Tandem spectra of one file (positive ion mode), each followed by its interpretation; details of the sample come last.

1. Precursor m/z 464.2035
110.0714: 27.8% C5H8N3+;
129.1024: 34.5%;
171.0766: 40.5% C7H11N2O3+;
210.0914: 52.4% C14H12NO+;
221.1290: 28.0% C12H17N2O2+;
240.1021: 81.9% C15H14NO2+;
249.1236: 25.6% C13H17N2O3+;
258.1128: 83.6% C15H16NO3+;
261.1237: 33.1% C14H17N2O3+;
276.1232: 69.0% C15H18NO4+;
285.1236: 100.0% C16H17N2O3+;
302.1499: 24.9% C16H20N3O3+;
303.1346: 30.1% C16H19N2O4+;
363.1346: 36.8% C21H19N2O4+;
380.1609: 25.9% C21H22N3O4+ (CH8O4 lost);
380.2186: 36.0% C19H30N3O5+ (C3O3 lost);
428.1821: 55.0% C22H26N3O6+ (2 H2O lost);
464.2056: 27.2% precursor
Call: Ion formula probably C22H30N3O8+. Elutes at 2.4 min.

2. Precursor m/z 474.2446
102.0551: 10.4% C4H8NO2+;
168.1020: 10.2% C9H14NO2+;
182.1177: 14.4% C10H16NO2+;
186.1126: 10.3% C9H16NO3+;
198.0763: 9.3% C9H12NO4+;
200.1283: 8.6% C10H18NO3+;
214.1075: 29.9% C10H16NO4+;
226.0713: 10.4% C10H12NO5+;
228.1233: 58.9% C11H18NO4+;
229.1549: 17.3% C11H21N2O3+;
231.1705: 18.0% C11H23N2O3+;
244.0818: 100.0% C10H14NO6+;
251.1391: 12.8% C13H19N2O3+;
261.1448: 8.8% C11H21N2O5+;
297.1447: 61.0% C14H21N2O5+;
299.1235: 8.4% C13H19N2O6+;
327.1918: 12.0% C16H27N2O5+;
343.1508: 10.5% C15H23N2O7+
Call: Likely formula C21H35N3O9 ([M+H]+, ion C21H36N3O9+). Elutes at 3.2 min.

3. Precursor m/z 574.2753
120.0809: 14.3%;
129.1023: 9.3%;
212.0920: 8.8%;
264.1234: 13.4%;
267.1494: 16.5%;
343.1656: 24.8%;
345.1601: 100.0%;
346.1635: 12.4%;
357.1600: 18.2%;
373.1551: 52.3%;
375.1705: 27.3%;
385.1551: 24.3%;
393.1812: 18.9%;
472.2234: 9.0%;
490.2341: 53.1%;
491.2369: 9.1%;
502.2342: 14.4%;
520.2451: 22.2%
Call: Likely formula C29H39N3O9 ([M+H]+, ion C29H40N3O9+). Elutes at 3.1 min.

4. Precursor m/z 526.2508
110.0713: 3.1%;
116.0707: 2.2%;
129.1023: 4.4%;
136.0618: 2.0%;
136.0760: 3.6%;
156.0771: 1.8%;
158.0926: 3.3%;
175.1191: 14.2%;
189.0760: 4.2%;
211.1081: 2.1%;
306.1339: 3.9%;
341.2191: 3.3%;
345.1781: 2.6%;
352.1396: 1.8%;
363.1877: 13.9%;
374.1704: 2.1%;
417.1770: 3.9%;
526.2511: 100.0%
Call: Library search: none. Formula candidates: C23H36N5O9+ 0.43. By mass alone: 158.0926 C6H12N3O2+, 156.0771 C6H10N3O2+, 136.0760 C8H10NO+, 136.0618 C5H6N5+, 116.0707 C5H10NO2+, 110.0713 C5H8N3+. Commonly read as 136.0760 (tyrosine immonium), 110.0713 (histidine immonium), though other structures fit. Elutes at 1.6 min.

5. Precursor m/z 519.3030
129.1024: 19.7%;
147.1130: 27.6% C6H15N2O2+;
183.1494: 17.8% C10H19N2O+;
211.1443: 16.4% C11H19N2O2+;
214.1076: 18.8% C10H16NO4+;
255.1342: 16.6% C12H19N2O4+;
355.2346: 15.9% C17H31N4O4+;
357.2501: 79.6% C17H33N4O4+;
358.1977: 15.8% C16H28N3O6+;
381.2501: 45.1%;
435.2607: 20.6%;
436.2083: 87.8%;
447.2606: 41.5%;
448.2083: 24.4%;
465.2714: 79.4% C23H37N4O6+ (3 H2O lost);
466.2194: 29.2%;
483.2818: 27.0% C23H39N4O7+ (2 H2O lost);
484.2296: 100.0%
Call: Likely formula C23H42N4O9 ([M+H]+, ion C23H43N4O9+). Elutes at 1.8 min.

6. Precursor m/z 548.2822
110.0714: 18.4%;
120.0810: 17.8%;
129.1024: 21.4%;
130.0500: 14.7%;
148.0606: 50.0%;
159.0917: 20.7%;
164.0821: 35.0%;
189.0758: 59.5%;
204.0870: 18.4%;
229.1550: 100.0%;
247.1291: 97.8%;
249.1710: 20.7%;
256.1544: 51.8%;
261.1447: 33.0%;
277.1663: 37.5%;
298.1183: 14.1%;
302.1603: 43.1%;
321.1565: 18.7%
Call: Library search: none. Formula candidates: C24H42N3O11+ 0.33. By mass alone: 159.0917 C10H11N2+, 148.0606 C5H10NO4+, 130.0500 C5H8NO3+, 110.0714 C5H8N3+. Commonly read as 159.0917 (tryptophan immonium), 110.0714 (histidine immonium), though other structures fit. Elutes at 2.8 min.

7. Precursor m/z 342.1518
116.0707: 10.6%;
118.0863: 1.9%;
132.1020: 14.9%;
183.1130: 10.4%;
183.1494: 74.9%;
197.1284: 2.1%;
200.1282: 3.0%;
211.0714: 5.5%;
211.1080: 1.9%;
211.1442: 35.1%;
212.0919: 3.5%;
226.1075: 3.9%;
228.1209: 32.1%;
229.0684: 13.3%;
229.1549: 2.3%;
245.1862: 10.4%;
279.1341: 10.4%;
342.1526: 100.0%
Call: Composition C14H25NNaO7+; not identified further. Another ion of the same compound would help confirm this. Elutes at 2.9 min.

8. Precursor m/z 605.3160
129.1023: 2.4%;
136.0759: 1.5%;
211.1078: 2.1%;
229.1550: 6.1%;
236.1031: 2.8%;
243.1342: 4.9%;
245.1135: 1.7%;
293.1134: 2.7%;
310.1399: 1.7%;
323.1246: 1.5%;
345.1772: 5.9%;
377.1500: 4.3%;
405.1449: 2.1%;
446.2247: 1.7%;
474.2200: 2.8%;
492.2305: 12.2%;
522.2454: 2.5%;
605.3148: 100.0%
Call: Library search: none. No confident formula. By mass alone: 136.0759 C8H10NO+. Elutes at 2.2 min.

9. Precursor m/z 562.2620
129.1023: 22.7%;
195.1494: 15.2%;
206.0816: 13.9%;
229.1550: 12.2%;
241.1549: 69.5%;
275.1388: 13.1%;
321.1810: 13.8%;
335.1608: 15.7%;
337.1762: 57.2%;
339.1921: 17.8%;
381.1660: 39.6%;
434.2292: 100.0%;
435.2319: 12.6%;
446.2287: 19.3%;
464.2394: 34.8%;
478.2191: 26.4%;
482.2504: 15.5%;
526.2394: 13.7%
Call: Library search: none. Formula candidates: C24H40N3O12+ 0.46. Elutes at 2.4 min.

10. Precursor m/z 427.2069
114.0915: 50.9% C6H12NO+;
116.0707: 10.6% C5H10NO2+;
120.0808: 12.2%;
136.0758: 9.8% C8H10NO+;
166.0865: 9.6% C9H12NO2+;
184.0970: 10.3% C9H14NO3+;
196.0969: 8.8% C10H14NO3+;
212.0919: 100.0% C10H14NO4+;
213.0953: 19.8%;
261.1598: 9.6% C15H21N2O2+;
263.1393: 12.3% C14H19N2O3+;
265.1549: 11.8% C14H21N2O3+;
307.1655: 29.8% C16H23N2O4+;
311.1603: 19.6% C15H23N2O5+;
343.1656: 64.0% C19H23N2O4+ (CH8O4 lost);
373.1761: 7.9% C20H25N2O5+ (3 H2O lost);
384.2247: 12.2%;
391.1869: 11.8% C20H27N2O6+ (2 H2O lost)
Call: Likely formula C20H30N2O8 ([M+H]+, ion C20H31N2O8+). Elutes at 2.9 min.

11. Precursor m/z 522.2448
112.0758: 71.3% C6H10NO+;
116.0707: 29.4% C5H10NO2+;
120.0808: 23.4%;
213.1389: 21.9% C14H17N2+;
217.1338: 45.9% C13H17N2O+;
232.1181: 29.0% C10H18NO5+;
245.1287: 100.0% C14H17N2O2+;
259.1443: 70.1% C15H19N2O2+;
263.1393: 33.9% C14H19N2O3+;
269.1287: 32.5% C16H17N2O2+;
287.1392: 48.3% C16H19N2O3+;
343.1656: 60.6% C19H23N2O4+;
360.1922: 28.2% C19H26N3O4+;
371.1606: 53.3% C20H23N2O5+;
389.1710: 23.0% C20H25N2O6+;
402.2029: 18.0% C21H28N3O5+;
438.2027: 22.1% C24H28N3O5+ (CH8O4 lost);
486.2238: 51.7% C25H32N3O7+ (2 H2O lost)
Call: Likely formula C25H35N3O9 ([M+H]+, ion C25H36N3O9+). Elutes at 3.1 min.
Chance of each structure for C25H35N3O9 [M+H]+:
  O=C(CN1CCCC1C(=O)NC(Cc1ccccc1)C(=O)N1CCCC1C(=O)O)C(O)C(O)C(O)CO (in silico): 16%
  none of these: 84%

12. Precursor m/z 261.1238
107.0492: 8.5% C7H7O+;
110.0714: 8.5%;
113.0711: 1.2%;
129.1022: 2.1%;
132.1020: 1.2%;
136.0758: 46.6% C8H10NO+;
137.0790: 1.4%;
147.0441: 3.5% C9H7O2+;
154.0738: 1.5%;
155.0816: 9.2% C7H11N2O2+;
156.0770: 3.1%;
188.1069: 1.2%;
197.1286: 3.9%;
211.1080: 2.1% C10H15N2O3+ (C4H2 lost);
233.1287: 11.6% C13H17N2O2+ (CO lost);
238.1426: 1.6%;
253.1297: 6.4%;
261.1236: 100.0% precursor
Call: [M+H]+ of C14H16N2O3; probably cyclo(tyrosyl-prolyl), O=C1NC(Cc2ccc(O)cc2)C(=O)N2CCCC12 or a near isomer. Likely class: Carboxylic acids and derivatives. Elutes at 1.5 min.
Chance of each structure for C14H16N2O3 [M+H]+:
  cyclo(tyrosyl-prolyl), O=C1NC(Cc2ccc(O)cc2)C(=O)N2CCCC12: 81%
  none of these: 19%

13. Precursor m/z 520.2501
129.1024: 21.6%;
147.1130: 12.4% C6H15N2O2+;
214.1077: 10.7% C10H16NO4+;
225.1237: 18.3% C11H17N2O3+;
227.1031: 13.2% C10H15N2O4+;
317.1133: 13.2%;
357.2502: 21.4%;
358.1975: 14.0% C16H28N3O6+;
381.2502: 12.6% C21H35NO5+•;
436.2083: 96.8% C21H30N3O7+ (CH8O4 lost);
437.2123: 13.8%;
447.2605: 10.7%;
448.2084: 22.5% C22H30N3O7+ (H8O4 lost);
465.2715: 18.2%;
466.2193: 26.0% C22H32N3O8+ (3 H2O lost);
466.2733: 14.1%;
484.2296: 100.0% C22H34N3O9+ (2 H2O lost);
485.2334: 15.0%
Call: Ion formula probably C22H38N3O11+. Elutes at 1.8 min.

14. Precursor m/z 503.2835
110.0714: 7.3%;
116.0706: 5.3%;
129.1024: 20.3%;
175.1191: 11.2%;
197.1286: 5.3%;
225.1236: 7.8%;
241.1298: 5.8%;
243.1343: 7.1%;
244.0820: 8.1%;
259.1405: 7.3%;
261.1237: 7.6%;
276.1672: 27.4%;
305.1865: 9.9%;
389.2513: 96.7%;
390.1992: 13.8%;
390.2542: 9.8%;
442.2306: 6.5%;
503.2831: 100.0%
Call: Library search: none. No confident formula. By mass alone: 116.0706 C5H10NO2+, 110.0714 C5H8N3+. Elutes at 2.1 min.

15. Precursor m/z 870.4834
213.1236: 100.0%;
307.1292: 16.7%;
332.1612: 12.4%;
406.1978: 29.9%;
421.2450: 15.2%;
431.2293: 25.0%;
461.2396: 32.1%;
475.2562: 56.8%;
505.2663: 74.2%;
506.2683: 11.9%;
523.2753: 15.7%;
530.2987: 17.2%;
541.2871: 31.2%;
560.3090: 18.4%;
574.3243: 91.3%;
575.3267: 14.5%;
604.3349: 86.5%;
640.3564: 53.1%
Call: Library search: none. No confident formula. Elutes at 2.7 min.

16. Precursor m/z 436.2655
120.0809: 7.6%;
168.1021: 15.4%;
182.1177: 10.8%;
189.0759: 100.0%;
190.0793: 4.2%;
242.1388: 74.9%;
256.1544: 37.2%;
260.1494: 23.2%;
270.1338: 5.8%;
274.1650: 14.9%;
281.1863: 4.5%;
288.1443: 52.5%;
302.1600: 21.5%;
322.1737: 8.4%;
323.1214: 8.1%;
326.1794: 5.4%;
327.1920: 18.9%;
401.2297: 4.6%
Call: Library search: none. Formula candidates: C19H38N3O8+ 0.14. Elutes at 3.2 min.

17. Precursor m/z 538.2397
116.0707: 9.2% C5H10NO2+;
120.0808: 12.8%;
136.0758: 80.8% C8H10NO+;
148.0606: 25.9% C5H10NO4+;
212.0919: 27.7% C10H14NO4+;
213.1235: 100.0% C10H17N2O3+;
214.1272: 16.3%;
226.0709: 10.1% C10H12NO5+;
228.1231: 13.4% C11H18NO4+;
232.0973: 9.7% C13H14NO3+;
244.0818: 56.8% C10H14NO6+;
249.1604: 9.8% C14H21N2O2+;
250.1076: 57.2% C13H16NO4+;
261.1448: 62.9% C11H21N2O5+;
278.1026: 91.9% C14H16NO5+;
279.1342: 57.4% C14H19N2O4+;
311.1236: 10.7% C14H19N2O6+;
454.2344: 12.3%
Call: Ion formula probably C25H36N3O10+. Elutes at 3.2 min.

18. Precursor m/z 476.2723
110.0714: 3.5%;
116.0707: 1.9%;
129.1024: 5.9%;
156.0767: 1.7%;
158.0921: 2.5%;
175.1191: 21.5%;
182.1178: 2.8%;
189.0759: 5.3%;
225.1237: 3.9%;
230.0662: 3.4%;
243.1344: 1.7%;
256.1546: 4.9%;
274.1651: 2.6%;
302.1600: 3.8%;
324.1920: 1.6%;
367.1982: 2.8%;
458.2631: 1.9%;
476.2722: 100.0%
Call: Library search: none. Formula candidates: C20H38N5O8+ 0.47. By mass alone: 158.0921 C6H12N3O2+, 156.0767 C6H10N3O2+, 116.0707 C5H10NO2+, 110.0714 C5H8N3+. Commonly read as 110.0714 (histidine immonium), though other structures fit. Elutes at 2.0 min.

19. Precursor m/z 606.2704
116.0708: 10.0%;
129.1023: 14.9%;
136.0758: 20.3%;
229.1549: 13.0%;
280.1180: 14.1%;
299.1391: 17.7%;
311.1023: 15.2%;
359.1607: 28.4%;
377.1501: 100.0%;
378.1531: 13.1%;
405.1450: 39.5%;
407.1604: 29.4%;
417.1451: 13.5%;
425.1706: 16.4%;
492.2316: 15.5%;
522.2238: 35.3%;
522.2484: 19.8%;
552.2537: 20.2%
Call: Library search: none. No confident formula. By mass alone: 136.0758 C8H10NO+, 116.0708 C5H10NO2+. Commonly read as 136.0758 (tyrosine immonium), though other structures fit. Elutes at 2.2 min.

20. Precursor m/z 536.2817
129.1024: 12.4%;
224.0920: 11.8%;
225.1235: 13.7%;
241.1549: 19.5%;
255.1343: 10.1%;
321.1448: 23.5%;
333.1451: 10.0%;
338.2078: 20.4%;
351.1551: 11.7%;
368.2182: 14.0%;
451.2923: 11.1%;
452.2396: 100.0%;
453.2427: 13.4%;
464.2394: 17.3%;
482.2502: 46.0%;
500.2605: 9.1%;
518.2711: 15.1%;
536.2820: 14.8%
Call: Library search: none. No confident formula. Precursor loses H2O to 518.2711, 3 H2O to 482.2502. Elutes at 2.0 min.

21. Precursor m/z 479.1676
110.0714: 19.3%;
120.0809: 21.6%;
129.1023: 14.8%;
235.1191: 16.2%;
251.1507: 20.9%;
256.0970: 28.5% C15H14NO3+;
270.1127: 40.1% C16H16NO3+;
302.1025: 45.9% C16H16NO5+;
315.1343: 61.3% C17H19N2O4+;
316.1187: 47.9% C17H18NO5+;
319.1291: 21.3% C16H19N2O5+;
333.1447: 44.8% C17H21N2O5+;
366.2138: 16.7%;
369.1451: 62.5% C20H21N2O5+;
387.1556: 35.0% C20H23N2O6+ (C2H4O4 lost);
415.1504: 100.0% C21H23N2O7+ (CH2O2 + H2O lost);
416.1540: 12.8%;
433.1610: 22.8% C21H25N2O8+ (CH2O2 lost)
Call: Likely formula C22H26N2O10 ([M+H]+, ion C22H27N2O10+). Elutes at 2.8 min.

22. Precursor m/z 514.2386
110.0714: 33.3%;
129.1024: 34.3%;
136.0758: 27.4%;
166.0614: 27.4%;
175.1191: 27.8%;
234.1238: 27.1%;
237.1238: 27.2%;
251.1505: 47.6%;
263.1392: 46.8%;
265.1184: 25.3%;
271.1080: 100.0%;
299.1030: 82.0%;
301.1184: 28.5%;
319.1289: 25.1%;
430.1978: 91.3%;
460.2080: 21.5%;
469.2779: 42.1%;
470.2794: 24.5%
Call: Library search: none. No confident formula. Precursor loses 3 H2O to 460.2080. By mass alone: 136.0758 C8H10NO+, 110.0714 C5H8N3+. Commonly read as 136.0758 (tyrosine immonium), 110.0714 (histidine immonium), though other structures fit. Elutes at 2.3 min.

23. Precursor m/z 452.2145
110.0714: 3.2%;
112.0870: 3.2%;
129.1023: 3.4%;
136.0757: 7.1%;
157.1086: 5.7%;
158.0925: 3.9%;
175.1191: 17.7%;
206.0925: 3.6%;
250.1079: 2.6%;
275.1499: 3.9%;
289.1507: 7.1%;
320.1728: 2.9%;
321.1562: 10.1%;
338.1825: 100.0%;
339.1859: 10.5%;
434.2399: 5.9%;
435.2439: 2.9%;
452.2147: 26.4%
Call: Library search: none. Formula candidates: C20H30N5O7+ 0.19. By mass alone: 157.1086 C6H13N4O+, 136.0757 C8H10NO+. Elutes at 1.6 min.

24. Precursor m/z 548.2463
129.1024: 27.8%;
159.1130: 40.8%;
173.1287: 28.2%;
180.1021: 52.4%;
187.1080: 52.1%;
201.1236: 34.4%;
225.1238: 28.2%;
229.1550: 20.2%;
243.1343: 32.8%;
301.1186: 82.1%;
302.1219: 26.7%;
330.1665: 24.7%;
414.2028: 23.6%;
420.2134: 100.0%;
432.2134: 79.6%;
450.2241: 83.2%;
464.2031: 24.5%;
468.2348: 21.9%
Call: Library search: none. Formula candidates: C24H34N7O8+ 0.18. By mass alone: 173.1287 C8H17N2O2+, 159.1130 C7H15N2O2+. Elutes at 1.8 min.

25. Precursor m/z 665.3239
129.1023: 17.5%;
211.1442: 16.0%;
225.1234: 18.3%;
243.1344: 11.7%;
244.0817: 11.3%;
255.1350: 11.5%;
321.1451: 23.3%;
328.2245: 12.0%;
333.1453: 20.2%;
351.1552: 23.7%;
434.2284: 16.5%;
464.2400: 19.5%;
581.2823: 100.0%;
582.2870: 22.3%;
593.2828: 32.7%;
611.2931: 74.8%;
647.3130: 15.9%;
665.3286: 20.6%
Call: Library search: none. Formula candidates: C28H49N4O14+ 0.40. Precursor loses H2O to 647.3130, 3 H2O to 611.2931. Elutes at 1.9 min.

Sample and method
Source: Chitinophaga sp. CF118
Mass spectrometer: Q Exactive
Sample metadata: method: C18 reverse phase, positive mode, Q Exactive; medium: R2A; strain: Chitinophaga sp. CF118; extract: methanol-water (1:1); material: culture supernatant
Study: Populus trees 153 microbial isolates
Keywords: Populus tree, Plant-microbiome
